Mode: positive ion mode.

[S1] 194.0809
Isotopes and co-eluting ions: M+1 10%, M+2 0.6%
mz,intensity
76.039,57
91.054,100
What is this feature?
Peaks explained: 91.054 C7H7+, 76.039 C2H6NO2+. Likely Phenylacetylglycine, O=C(O)CNC(=O)Cc1ccccc1 (C10H11NO3, [M+H]+). It comes off at 547 s.
Candidates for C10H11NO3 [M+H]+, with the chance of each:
Phenylacetylglycine, O=C(O)CNC(=O)Cc1ccccc1 0.74
something else 0.26

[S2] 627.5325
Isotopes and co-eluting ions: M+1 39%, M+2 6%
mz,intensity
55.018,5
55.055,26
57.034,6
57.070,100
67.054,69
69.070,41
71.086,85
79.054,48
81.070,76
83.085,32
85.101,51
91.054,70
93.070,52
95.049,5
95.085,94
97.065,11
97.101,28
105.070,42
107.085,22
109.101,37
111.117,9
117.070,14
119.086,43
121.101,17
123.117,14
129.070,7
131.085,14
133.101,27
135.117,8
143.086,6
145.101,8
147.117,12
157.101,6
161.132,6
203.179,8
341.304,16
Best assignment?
Fragment formulas: 95.085 C7H11+, 91.054 C7H7+, 81.070 C6H9+, 71.086 C5H11+, 67.054 C5H7+, 57.070 C4H9+. Best ion formula, uncertain: C41H71O4+. It comes off at 548 s.

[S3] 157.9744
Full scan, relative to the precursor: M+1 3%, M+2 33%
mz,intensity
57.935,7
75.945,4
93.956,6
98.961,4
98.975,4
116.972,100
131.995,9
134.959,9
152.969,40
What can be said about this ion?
Likely inorganic or metal-containing ion. It comes off at 579 s.

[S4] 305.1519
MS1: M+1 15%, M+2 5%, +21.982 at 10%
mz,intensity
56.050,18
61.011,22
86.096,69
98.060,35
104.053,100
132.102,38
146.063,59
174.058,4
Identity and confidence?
Main product ions: 104.053 C4H10NS+, 86.096 C5H12N+. Tentatively N-acetyl-methionyl-leucine, CSCCC(NC(C)=O)C(=O)NC(CC(C)C)C(=O)O or a related isomer (C13H24N2O4S, [M+H]+). Class: Carboxylic acids and derivatives. It comes off at 586 s.
Candidates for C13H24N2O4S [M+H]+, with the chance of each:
N-acetyl-methionyl-leucine, CSCCC(NC(C)=O)C(=O)NC(CC(C)C)C(=O)O 0.42
N-acetyl-methionyl-isoleucine, CCC(C)C(NC(=O)C(CCSC)NC(C)=O)C(=O)O 0.10
something else 0.48

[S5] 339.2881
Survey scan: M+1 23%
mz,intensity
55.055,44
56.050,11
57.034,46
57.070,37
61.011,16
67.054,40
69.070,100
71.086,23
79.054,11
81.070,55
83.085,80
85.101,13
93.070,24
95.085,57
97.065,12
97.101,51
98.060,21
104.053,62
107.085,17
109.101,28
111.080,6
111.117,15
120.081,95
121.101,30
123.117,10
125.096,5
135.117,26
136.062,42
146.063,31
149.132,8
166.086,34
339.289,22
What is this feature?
By mass alone: 120.081 C8H10N+, 83.085 C6H11+, 69.070 C5H9+. Commonly read as 120.081 (phenylalanine immonium), though other structures fit. It comes off at 590 s.

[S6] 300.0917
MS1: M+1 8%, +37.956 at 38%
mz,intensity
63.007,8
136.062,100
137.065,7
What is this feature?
[M+H]+ of C11H15N5O3S; best candidate, uncertain: 5'-methylthioadenosine, CSCC1OC(n2cnc3c(N)ncnc32)C(O)C1O. What was isolated is the M+2 isotope of that ion. It comes off at 601 s.

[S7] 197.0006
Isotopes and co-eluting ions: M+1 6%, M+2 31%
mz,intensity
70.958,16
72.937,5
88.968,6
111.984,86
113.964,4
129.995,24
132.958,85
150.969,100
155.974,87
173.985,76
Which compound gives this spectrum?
Likely inorganic or metal-containing ion. It comes off at 607 s.

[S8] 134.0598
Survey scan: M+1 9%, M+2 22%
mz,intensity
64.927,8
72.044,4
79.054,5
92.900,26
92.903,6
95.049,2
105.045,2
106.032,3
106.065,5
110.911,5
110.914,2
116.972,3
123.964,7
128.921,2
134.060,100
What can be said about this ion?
Neutral losses: CO to 106.065. Composition C8H8NO+; not identified further. Another ion of the same compound would help confirm this. It comes off at 618 s.

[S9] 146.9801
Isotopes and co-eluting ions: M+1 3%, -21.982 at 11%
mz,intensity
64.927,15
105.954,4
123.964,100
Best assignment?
Probably not a sample metabolite as such: magnesium adduct ion, MgC2H4N2O2Cl+. It comes off at 647 s.

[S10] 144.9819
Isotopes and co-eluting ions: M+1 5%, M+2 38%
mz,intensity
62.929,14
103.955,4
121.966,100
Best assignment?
Likely inorganic or metal-containing ion. A better scan would help confirm this. It comes off at 648 s.

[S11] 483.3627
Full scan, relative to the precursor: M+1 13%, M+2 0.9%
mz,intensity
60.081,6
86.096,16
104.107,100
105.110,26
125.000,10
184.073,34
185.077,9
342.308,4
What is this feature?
Tentatively the lipid LPC O-16:0 (C24H52NO6P, [M+H]+). What was isolated is the M+1 isotope of that ion. It comes off at 677 s.

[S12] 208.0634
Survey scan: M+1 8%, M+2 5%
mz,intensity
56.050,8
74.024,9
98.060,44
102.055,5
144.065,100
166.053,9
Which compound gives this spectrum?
Peaks explained: 166.053 C5H12NO3S+, 144.065 C6H10NO3+, 98.060 C5H8NO+. [M+H]+ of C7H13NO4S; best candidate, uncertain: N-Acetylmethionine sulfoxide, CC(=O)NC(CCS(C)=O)C(=O)O. It comes off at 699 s.
Candidates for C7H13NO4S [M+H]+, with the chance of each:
N-Acetylmethionine sulfoxide, CC(=O)NC(CCS(C)=O)C(=O)O 0.56
something else 0.44

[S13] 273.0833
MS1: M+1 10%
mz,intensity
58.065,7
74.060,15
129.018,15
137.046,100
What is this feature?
Possibly a dimer of the ion at 137.046. By mass alone: 137.046 C5H5N4O+, 129.018 C5H5O4+, 74.060 C3H8NO+. It comes off at 725 s.

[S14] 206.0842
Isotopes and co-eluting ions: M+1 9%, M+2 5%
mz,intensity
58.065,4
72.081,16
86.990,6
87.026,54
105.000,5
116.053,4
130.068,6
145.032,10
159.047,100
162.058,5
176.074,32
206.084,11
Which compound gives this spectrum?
Neutral losses: CH2O to 176.074. Fragment formulas: 159.047 C7H11O2S+, 87.026 C4H7S+. C8H16NO3S+; most likely C8H15NO3S as [M+H]+. No structure assigned. It comes off at 766 s.
Candidates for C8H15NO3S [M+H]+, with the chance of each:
CC(C)(CO)C1NC(C(=O)O)CS1 (in silico) 0.13
something else 0.87

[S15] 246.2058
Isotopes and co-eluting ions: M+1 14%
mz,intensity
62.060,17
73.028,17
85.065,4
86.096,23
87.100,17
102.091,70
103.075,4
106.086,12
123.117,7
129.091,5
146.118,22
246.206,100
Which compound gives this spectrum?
Peaks explained: 146.118 C7H16NO2+, 102.091 C5H12NO+, 86.096 C5H12N+, 73.028 C3H5O2+. Best ion formula, uncertain: C13H28NO3+. It comes off at 792 s.
Candidates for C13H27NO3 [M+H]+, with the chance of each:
CC1(C)CC(O)CC(C)(C)N1CCOCCO (in silico) 0.07
CC(C)(O)CON1C(C)(C)CC(O)CC1(C)C 0.04
something else 0.89

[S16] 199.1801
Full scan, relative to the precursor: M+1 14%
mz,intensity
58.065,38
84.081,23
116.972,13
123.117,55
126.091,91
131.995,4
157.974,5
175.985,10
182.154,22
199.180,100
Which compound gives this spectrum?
Neutral losses: NH3 to 182.154. Fragments: 126.091 C7H12NO+, 123.117 C9H15+, 84.081 C5H10N+, 58.065 C3H8N+. Likely N-(2,2,6,6-tetramethylpiperidin-4-yl)acetamide, CC(=O)NC1CC(C)(C)NC(C)(C)C1 (C11H22N2O, [M+H]+). Class: Piperidines. It comes off at 815 s.
Candidates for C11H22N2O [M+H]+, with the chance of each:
N-(2,2,6,6-tetramethylpiperidin-4-yl)acetamide, CC(=O)NC1CC(C)(C)NC(C)(C)C1 0.74
something else 0.26

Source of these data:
Organism or sample type: Mus musculus
Instrument: Thermo Exactive Plus Orbitrap
Treatment: cystine starvation plus LPS
Method: HILIC, positive mode
Genotype: wild type
Time: 9 h
Material: bone marrow-derived macrophages
Run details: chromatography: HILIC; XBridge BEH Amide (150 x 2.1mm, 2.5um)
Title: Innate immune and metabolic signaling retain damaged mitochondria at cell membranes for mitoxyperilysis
